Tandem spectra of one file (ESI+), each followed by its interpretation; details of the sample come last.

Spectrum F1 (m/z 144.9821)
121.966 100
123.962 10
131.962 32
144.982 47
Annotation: Reads as inorganic or metal-containing ion. Observed at 540 s.

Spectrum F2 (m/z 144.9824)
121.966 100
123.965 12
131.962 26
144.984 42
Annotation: Reads as inorganic or metal-containing ion. Observed at 540 s.

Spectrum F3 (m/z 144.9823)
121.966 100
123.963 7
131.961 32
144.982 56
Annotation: Reads as inorganic or metal-containing ion. Observed at 541 s.

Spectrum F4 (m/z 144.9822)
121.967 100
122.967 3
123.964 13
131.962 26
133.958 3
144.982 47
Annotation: Reads as inorganic or metal-containing ion. Observed at 542 s.

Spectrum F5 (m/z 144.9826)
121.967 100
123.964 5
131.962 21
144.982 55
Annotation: Reads as inorganic or metal-containing ion. Observed at 542 s.

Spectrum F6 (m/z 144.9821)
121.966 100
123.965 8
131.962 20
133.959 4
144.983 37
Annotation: Reads as inorganic or metal-containing ion. Observed at 543 s.

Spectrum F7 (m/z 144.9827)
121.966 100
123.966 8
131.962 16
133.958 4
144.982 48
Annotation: Best ion formula, uncertain: C5H2N2NaS+. This scan alone may not settle the call. Some main peaks are unassigned, so the spectrum may be mixed. Observed at 543 s.

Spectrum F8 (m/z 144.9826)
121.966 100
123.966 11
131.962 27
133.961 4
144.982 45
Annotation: Reads as inorganic or metal-containing ion. Observed at 544 s.

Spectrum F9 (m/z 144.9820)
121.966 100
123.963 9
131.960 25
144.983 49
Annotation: Reads as inorganic or metal-containing ion. Observed at 545 s.

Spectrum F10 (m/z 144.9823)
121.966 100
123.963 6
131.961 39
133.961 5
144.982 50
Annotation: Reads as inorganic or metal-containing ion. Observed at 545 s.

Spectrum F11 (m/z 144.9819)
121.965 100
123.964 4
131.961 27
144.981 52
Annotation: Reads as inorganic or metal-containing ion. Observed at 546 s.

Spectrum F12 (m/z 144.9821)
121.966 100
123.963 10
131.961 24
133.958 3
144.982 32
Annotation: Reads as inorganic or metal-containing ion. Observed at 546 s.

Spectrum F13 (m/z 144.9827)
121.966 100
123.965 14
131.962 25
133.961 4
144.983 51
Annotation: Best ion formula, uncertain: C2H7ClO3P+. This scan alone may not settle the call. Some main peaks are unassigned, so the spectrum may be mixed. Observed at 547 s.

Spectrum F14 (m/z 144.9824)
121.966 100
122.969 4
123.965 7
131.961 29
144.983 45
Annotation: Reads as inorganic or metal-containing ion. Observed at 548 s.

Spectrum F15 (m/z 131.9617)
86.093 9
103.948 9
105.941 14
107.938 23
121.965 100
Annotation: Reads as inorganic or metal-containing ion. This scan alone may not settle the call. Observed at 548 s.

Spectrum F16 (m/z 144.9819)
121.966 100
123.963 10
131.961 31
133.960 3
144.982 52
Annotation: Reads as inorganic or metal-containing ion. Observed at 549 s.

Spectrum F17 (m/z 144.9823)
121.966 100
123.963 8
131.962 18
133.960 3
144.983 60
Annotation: Reads as inorganic or metal-containing ion. Observed at 549 s.

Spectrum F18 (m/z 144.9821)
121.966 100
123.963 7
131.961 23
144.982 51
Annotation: Reads as inorganic or metal-containing ion. Observed at 550 s.

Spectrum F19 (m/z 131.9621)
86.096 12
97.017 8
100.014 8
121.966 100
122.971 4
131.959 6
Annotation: Reads as inorganic or metal-containing ion. This scan alone may not settle the call. Observed at 550 s.

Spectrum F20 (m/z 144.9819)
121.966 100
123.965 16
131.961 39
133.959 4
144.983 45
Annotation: Reads as inorganic or metal-containing ion. Observed at 550 s.

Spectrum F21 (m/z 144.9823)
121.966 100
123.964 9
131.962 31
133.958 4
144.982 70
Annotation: Reads as inorganic or metal-containing ion. Observed at 551 s.

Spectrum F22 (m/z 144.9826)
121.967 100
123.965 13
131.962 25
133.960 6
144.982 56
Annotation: Reads as inorganic or metal-containing ion. Observed at 552 s.

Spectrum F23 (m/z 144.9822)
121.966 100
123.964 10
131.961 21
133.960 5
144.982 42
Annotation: Reads as inorganic or metal-containing ion. Observed at 553 s.

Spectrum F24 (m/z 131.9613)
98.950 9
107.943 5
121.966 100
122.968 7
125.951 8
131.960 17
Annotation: Reads as inorganic or metal-containing ion. This scan alone may not settle the call. Observed at 554 s.

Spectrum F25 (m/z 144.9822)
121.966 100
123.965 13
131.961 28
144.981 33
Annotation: Reads as inorganic or metal-containing ion. Observed at 554 s.

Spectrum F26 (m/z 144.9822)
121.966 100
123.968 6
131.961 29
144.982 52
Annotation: Reads as inorganic or metal-containing ion. Observed at 555 s.

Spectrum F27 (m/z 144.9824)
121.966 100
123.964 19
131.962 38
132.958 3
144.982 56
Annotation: Reads as inorganic or metal-containing ion. Observed at 555 s.

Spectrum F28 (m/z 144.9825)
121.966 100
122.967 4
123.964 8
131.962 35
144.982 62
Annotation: Reads as inorganic or metal-containing ion. Observed at 556 s.

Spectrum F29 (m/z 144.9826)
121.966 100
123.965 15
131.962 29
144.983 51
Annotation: Reads as inorganic or metal-containing ion. Observed at 557 s.

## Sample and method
Sample origin: Citrus sinensis
MS platform: maXis 4G
Preparation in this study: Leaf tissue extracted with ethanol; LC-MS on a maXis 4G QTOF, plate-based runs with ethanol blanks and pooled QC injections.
Strain: Valencia orange
Extract: ethanol
Material: leaf
Data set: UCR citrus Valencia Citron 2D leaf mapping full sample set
